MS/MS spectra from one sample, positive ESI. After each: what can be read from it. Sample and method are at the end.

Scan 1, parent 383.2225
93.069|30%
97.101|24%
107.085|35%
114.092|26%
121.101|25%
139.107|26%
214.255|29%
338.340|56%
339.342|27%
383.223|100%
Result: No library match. No formula scored well. By mass alone: 97.101 C7H13+. Retention time: 8.8 min.

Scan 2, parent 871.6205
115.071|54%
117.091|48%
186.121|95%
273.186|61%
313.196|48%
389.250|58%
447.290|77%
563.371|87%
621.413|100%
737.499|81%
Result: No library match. No formula scored well. Retention time: 10.4 min.

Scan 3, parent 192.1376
84.053|10%
91.055|64% [C7H7+]
92.060|18%
109.067|10% [C7H9O+]
118.067|11% [C8H8N+]
119.049|100% [C8H7O+]
119.074|9%
120.054|27%
124.108|11%
149.127|10%
Result: C12H18NO+; most likely C12H17NO as [M+H]+. No structure assigned. This scan alone may not settle the call. Estimated probability 0.84. Retention time: 10.3 min.
Possible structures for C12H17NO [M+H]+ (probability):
  DEET, CCN(CC)C(=O)c1cccc(C)c1: 0.23
  not listed: 0.77

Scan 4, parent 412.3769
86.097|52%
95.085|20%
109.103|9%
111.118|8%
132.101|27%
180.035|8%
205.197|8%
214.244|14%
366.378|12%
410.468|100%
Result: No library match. No formula scored well. By mass alone: 111.118 C8H15+, 109.103 C8H13+, 86.097 C5H12N+. Possible markers: 86.097 (leucine or isoleucine immonium). Retention time: 9.3 min.

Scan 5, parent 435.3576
98.062|9%
98.985|100% [H4O4P+]
149.022|33%
164.967|8%
240.147|9%
253.082|10%
267.252|8%
287.239|9%
394.338|15%
396.355|9%
Result: [M+H]+ of C24H51O4P; best candidate, uncertain: Tris(2-ethylhexyl)phosphate, CCCCC(CC)COP(=O)(OCC(CC)CCCC)OCC(CC)CCCC. Likely class: Organic phosphoric acids and derivatives. Estimated probability 0.58. Retention time: 10.1 min.
Possible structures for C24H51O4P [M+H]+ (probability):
  Tris(2-ethylhexyl)phosphate, CCCCC(CC)COP(=O)(OCC(CC)CCCC)OCC(CC)CCCC: 0.58
  not listed: 0.42

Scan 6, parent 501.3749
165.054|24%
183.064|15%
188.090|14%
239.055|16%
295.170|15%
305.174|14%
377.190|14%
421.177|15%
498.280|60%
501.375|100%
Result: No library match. No formula scored well. Retention time: 8.1 min.

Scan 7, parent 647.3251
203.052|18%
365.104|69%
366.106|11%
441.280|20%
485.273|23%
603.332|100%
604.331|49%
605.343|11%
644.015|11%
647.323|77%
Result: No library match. No formula scored well. Precursor loses CO2 to 603.332, C6H10O5 to 485.273. Retention time: 6.3 min.

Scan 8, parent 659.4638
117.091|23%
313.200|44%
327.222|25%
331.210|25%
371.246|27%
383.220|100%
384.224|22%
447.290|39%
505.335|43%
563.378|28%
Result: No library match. No formula scored well. Retention time: 8.8 min.

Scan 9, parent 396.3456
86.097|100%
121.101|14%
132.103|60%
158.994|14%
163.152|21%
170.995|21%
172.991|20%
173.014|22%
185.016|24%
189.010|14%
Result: Ion formula probably C24H46NO3+. Some main peaks are unassigned, so the spectrum may be mixed. Retention time: 8.6 min.

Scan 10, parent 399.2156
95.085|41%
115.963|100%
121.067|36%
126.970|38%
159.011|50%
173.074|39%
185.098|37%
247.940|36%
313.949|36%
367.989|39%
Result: Ion formula probably C24H31O5+. This scan alone may not settle the call. Some main peaks are unassigned, so the spectrum may be mixed. Retention time: 7.5 min.

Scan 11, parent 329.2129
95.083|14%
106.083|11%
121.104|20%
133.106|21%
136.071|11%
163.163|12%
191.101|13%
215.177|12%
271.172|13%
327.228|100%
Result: Ion formula probably C18H33O3S+. Another ion of the same compound would help confirm this. Some main peaks are unassigned, so the spectrum may be mixed. Retention time: 8.0 min.

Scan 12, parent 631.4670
244.135|5%
260.135|5%
301.148|7%
313.204|5%
321.248|5%
325.211|5% [C20H30NaO2+]
327.228|100%
328.233|27%
329.242|7% [C20H34NaO2+]
366.142|5%
Result: Ion formula probably C40H64NaO4+. This scan alone may not settle the call. Estimated probability 0.70. Retention time: 7.6 min.

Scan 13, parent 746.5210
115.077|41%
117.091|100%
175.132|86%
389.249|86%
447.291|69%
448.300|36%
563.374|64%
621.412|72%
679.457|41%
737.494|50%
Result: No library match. No formula scored well. By mass alone: 115.077 C6H11O2+. Retention time: 9.4 min.

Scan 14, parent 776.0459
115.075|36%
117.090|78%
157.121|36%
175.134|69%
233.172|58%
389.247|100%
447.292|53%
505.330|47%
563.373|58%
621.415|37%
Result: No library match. No formula scored well. Retention time: 9.6 min.

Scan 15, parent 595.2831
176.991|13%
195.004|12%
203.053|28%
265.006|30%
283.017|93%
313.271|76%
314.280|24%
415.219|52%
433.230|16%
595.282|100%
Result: The ion is C25H49NaO12P+. Retention time: 6.3 min.

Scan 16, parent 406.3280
82.077|12%
102.946|10%
165.909|8%
198.058|8%
211.097|9%
239.031|10%
281.969|10%
360.323|100% [C24H42NO+]
361.324|24%
406.329|36% [precursor]
Result: Ion formula probably C25H44NO3+. This scan alone may not settle the call. Estimated probability 0.81. Retention time: 8.7 min.
Possible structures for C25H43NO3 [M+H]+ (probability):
  Minaxolone, CCOC1CC2(C)C(CCC3C4CCC(C(C)=O)C4(C)CC(N(C)C)C32)CC1O: 0.07
  2-amino-3-(4-hexadecoxyphenyl)propanoic acid, CCCCCCCCCCCCCCCCOc1ccc(CC(N)C(=O)O)cc1: 0.04
  2-(1-methyl-4-octadecanoylpyrrol-2-yl)acetic acid, CCCCCCCCCCCCCCCCCC(=O)c1cc(CC(=O)O)n(C)c1: 0.03
  not listed: 0.86

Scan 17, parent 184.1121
93.058|29%
106.065|100% [C7H8N+]
107.073|64%
108.072|20%
142.075|18%
152.061|28%
168.081|31% [C12H10N+]
169.088|68%
170.092|25%
184.112|49% [precursor]
Result: C13H14N+; most likely C13H13N as [M+H]+. No structure assigned. This scan alone may not settle the call. Estimated probability 0.91. Retention time: 6.5 min.
Possible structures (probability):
  3-Methyl-N-phenylaniline, Cc1cccc(Nc2ccccc2)c1 as [M+H]+: 0.28
  4-methyl-N-phenylaniline, Cc1ccc(Nc2ccccc2)cc1 as [M+H]+: 0.07
  3,5-dimethyl-1-phenylpyridin-1-ium, Cc1cc(C)c[n+](-c2ccccc2)c1 as [M]+: 0.04
  not listed: 0.61

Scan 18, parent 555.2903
83.088|10%
95.086|18% [C7H11+]
98.984|16% [H4O4P+]
109.100|9% [C8H13+]
155.011|100% [C3H8O5P+]
156.013|8%
221.225|7% [C16H29+]
239.235|12% [C16H31O+]
313.274|42% [C19H37O3+]
314.275|15%
Result: Tentatively the lipid LPI 16:0 (C25H49O12P, [M+H-H2O]+). This scan alone may not settle the call. Estimated probability 0.68. Retention time: 6.3 min.

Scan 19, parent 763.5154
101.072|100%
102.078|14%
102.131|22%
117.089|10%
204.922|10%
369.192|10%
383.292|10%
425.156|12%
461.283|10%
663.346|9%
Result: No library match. No formula scored well. By mass alone: 101.072 C4H9N2O+. Retention time: 11.6 min.

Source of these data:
Source given for the study: environmental samples
MS platform: maXis
Preparation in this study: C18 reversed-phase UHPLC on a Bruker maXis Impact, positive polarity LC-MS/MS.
This injection: material: bacterial isolate; setting: cave
Project: Cave Bacteria Metabolic Profiling
